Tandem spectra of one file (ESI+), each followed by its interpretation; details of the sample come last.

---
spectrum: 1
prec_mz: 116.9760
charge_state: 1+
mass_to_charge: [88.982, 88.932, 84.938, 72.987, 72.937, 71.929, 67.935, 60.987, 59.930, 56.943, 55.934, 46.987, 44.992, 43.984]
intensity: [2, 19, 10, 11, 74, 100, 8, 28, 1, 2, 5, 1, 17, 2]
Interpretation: Reads as inorganic or metal-containing ion.

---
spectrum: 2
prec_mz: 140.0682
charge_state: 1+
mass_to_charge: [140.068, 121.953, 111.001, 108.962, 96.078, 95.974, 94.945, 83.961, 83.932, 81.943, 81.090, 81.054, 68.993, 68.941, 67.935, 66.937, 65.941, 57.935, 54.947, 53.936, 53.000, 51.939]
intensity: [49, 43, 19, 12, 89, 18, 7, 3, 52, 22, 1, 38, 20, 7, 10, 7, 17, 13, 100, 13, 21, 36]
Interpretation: Ion formula probably C5H11NNaO2+. This spectrum alone may not be enough to confirm it. Much of the strong signal is not assigned to this ion.

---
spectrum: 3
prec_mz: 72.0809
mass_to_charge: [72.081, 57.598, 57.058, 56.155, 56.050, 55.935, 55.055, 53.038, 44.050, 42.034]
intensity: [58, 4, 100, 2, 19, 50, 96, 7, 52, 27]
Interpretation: Ion formula probably C4H10N+.
Peaks:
  42.034 C2H4N+ (loss of C2H6)
  44.050 C2H6N+ (loss of C2H4)
  55.055 C4H7+ (loss of NH3)
  56.050 C3H6N+ (loss of CH4)
  72.081 precursor

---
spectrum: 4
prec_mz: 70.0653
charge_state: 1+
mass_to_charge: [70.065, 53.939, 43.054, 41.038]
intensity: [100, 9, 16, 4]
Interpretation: Ion formula probably C4H8N+. This spectrum alone may not be enough to confirm it.
Peaks:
  41.038 C3H5+ (loss of CH3N)
  43.054 C3H7+ (loss of HCN)
  70.065 precursor

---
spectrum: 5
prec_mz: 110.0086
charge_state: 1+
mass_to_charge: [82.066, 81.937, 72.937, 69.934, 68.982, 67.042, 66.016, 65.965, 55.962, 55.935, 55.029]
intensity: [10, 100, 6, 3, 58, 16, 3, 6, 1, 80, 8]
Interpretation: Reads as inorganic or metal-containing ion.

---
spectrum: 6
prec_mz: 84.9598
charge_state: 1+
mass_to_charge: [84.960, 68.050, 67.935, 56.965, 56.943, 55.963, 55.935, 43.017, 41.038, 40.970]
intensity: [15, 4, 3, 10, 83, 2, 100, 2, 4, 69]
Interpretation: Reads as inorganic or metal-containing ion.

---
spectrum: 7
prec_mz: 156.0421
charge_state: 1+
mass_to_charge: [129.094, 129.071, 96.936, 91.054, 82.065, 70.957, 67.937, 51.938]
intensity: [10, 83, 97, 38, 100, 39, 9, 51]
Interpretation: Small ions: 91.054 C7H7+. Possible markers: 91.054 (benzyl or tropylium).

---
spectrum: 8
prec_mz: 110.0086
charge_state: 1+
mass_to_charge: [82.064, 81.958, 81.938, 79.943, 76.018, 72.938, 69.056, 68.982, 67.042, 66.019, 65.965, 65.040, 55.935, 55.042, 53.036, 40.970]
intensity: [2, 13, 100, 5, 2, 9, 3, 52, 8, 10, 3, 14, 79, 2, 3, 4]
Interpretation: Reads as inorganic or metal-containing ion.

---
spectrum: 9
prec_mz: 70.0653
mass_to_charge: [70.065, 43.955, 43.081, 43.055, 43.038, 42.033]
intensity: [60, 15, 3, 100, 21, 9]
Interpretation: Ion formula probably C4H8N+.
Peaks:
  42.033 C2H4N+ (loss of C2H4)
  43.055 C3H7+ (loss of HCN)
  70.065 precursor

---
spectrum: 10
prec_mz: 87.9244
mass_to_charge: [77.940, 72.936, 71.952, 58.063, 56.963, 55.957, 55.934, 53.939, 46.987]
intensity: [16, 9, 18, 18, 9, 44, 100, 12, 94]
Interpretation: Reads as inorganic or metal-containing ion.

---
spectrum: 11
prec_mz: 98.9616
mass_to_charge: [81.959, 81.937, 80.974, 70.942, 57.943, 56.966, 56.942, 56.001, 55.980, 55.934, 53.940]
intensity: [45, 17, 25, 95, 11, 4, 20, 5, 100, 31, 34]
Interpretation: Reads as inorganic or metal-containing ion.

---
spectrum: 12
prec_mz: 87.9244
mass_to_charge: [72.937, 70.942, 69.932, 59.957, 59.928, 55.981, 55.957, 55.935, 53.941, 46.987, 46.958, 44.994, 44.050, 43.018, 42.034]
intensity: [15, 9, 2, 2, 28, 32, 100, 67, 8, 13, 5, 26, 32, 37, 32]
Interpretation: Reads as inorganic or metal-containing ion. A better scan would help confirm this.

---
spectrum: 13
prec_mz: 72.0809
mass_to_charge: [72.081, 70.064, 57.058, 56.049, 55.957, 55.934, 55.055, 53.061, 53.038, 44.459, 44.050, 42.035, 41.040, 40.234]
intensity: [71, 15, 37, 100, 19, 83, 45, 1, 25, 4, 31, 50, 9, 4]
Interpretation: Ion formula probably C4H10N+. This spectrum alone may not be enough to confirm it.
Peaks:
  44.050 C2H6N+ (loss of C2H4)
  55.055 C4H7+ (loss of NH3)
  56.049 C3H6N+ (loss of CH4)
  72.081 precursor

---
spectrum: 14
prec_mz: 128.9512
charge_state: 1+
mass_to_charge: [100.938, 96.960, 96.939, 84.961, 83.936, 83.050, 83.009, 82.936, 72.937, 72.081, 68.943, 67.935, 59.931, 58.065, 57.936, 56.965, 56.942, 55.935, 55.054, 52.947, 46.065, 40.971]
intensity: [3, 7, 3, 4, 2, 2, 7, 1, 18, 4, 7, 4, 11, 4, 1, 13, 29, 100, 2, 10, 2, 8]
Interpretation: Reads as inorganic or metal-containing ion.

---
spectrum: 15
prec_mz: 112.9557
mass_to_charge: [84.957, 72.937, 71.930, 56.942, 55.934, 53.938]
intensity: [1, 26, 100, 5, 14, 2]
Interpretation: Reads as inorganic or metal-containing ion.

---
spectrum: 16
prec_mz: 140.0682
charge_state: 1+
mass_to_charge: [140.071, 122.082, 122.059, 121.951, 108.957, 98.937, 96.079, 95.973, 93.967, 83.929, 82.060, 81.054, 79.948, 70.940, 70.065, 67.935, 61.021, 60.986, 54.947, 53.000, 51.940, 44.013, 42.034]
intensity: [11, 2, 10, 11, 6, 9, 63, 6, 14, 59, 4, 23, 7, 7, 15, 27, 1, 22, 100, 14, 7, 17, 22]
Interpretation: Ion formula probably C5H11NNaO2+. This spectrum alone may not be enough to confirm it. Much of the strong signal is not assigned to this ion.

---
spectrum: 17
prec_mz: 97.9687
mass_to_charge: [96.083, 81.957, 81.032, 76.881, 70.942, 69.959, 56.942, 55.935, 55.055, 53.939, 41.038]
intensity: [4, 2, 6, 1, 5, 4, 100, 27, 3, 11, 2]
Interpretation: Reads as inorganic or metal-containing ion.

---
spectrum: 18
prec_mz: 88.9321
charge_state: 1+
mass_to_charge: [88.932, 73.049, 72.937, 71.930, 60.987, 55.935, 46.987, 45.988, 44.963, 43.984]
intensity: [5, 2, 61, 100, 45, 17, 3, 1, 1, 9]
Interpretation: Reads as inorganic or metal-containing ion.

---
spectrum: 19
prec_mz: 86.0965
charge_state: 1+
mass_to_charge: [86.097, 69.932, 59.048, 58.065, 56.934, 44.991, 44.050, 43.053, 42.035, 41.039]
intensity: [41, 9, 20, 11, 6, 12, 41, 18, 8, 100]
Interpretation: Ion formula probably C5H12N+. This spectrum alone may not be enough to confirm it.
Peaks:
  41.039 C3H5+ (loss of C2H7N)
  43.053 C3H7+ (loss of C2H5N)
  44.050 C2H6N+ (loss of C3H6)
  58.065 C3H8N+ (loss of C2H4)
  86.097 precursor
Chance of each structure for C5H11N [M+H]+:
  1-propylaziridine, CCCN1CC1, p=4%
  3-methylbutan-1-imine, CC(C)CC=N, p=3%
  pentan-2-imine, CCCC(C)=N, p=3%
  something else, p=90%

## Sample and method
Source: Homo sapiens
Acquired on: 6545 Q-TOF LC/MS
Study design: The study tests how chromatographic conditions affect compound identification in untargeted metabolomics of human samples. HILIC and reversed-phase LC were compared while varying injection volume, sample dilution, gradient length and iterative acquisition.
Dose: 40 uL injection
Title: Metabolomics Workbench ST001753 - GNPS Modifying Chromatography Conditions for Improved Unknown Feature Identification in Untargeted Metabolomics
